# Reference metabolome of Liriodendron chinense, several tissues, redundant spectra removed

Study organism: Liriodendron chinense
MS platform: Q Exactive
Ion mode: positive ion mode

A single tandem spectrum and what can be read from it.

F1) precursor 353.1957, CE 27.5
81.0705 53 C6H9+
91.0548 50 C7H7+
105.0703 85 C8H9+
119.0858 65 C9H11+
131.0856 70 C10H11+
145.1012 80 C11H13+
187.1483 50 C14H19+
197.1324 65
215.1432 100 C15H19O+
233.1535 80 C15H21O2+
Identity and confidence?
Likely formula C19H28O6 ([M+H]+, ion C19H29O6+). Estimated probability 0.89.
